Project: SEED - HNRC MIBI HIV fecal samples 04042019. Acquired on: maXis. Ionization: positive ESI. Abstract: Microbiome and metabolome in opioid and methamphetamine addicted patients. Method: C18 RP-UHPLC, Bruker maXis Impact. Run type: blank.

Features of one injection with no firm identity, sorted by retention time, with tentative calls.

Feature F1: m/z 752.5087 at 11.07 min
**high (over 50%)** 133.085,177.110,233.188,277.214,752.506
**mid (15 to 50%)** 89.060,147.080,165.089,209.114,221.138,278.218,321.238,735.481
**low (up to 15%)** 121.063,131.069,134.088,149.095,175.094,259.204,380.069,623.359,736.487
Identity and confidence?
Neutral losses: NH3 to 735.481. Small ions: 89.060 C4H9O2+. Commonly read as 89.060 (polyethylene glycol unit), though other structures fit.

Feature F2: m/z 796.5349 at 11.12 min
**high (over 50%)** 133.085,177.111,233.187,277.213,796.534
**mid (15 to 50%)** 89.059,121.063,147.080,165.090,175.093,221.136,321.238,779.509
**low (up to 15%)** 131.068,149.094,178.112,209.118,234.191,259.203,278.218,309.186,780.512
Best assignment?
Neutral losses: NH3 to 779.509. Small ions: 89.059 C4H9O2+. Commonly read as 89.059 (polyethylene glycol unit), though other structures fit.

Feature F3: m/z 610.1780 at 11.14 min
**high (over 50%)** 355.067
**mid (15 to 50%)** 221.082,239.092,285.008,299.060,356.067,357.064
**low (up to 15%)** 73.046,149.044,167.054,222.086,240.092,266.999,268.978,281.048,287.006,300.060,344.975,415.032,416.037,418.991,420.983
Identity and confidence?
Reads as siloxane background ion.

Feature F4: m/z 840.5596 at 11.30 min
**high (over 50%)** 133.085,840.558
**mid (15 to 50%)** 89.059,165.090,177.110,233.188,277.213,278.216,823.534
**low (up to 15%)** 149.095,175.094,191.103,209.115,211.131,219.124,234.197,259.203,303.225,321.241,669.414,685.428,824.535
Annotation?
Neutral losses: NH3 to 823.534. Small ions: 89.059 C4H9O2+. Commonly read as 89.059 (polyethylene glycol unit), though other structures fit.

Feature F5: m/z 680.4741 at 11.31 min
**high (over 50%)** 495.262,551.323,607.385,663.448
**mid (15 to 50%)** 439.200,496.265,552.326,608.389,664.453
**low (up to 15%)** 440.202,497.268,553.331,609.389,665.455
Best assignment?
Tentative composition C42H67NO4P+.

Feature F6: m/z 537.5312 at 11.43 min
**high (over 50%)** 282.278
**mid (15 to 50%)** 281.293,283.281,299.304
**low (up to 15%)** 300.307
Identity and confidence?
[M+H]+ of C34H68N2O2; a weak lead is N-[2-(hexadecanoylamino)ethyl]hexadecanamide, CCCCCCCCCCCCCCCC(=O)NCCNC(=O)CCCCCCCCCCCCCCC or something close to it. Likely class: Fatty Acyls.
Peak formulas, by exact mass: 281.293 = C18H37N2+; 282.278 = C18H36NO+; 299.304 = C18H39N2O+
Candidates for C34H68N2O2 [M+H]+, with the chance of each: N-[2-(hexadecanoylamino)ethyl]hexadecanamide, CCCCCCCCCCCCCCCC(=O)NCCNC(=O)CCCCCCCCCCCCCCC (0.68); not listed (0.32)

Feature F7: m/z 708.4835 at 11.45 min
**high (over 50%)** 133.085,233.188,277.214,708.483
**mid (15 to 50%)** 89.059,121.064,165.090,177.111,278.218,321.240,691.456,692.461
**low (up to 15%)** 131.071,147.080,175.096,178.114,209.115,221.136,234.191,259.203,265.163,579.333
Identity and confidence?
Neutral losses: NH3 to 691.456. Small ions: 89.059 C4H9O2+. Commonly read as 89.059 (polyethylene glycol unit), though other structures fit.

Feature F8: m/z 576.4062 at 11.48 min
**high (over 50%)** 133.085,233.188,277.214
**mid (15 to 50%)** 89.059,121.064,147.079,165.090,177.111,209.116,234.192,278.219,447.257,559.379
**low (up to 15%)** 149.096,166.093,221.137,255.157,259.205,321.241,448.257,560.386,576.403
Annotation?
The ion is C30H58NO9+. A better scan would help confirm this.
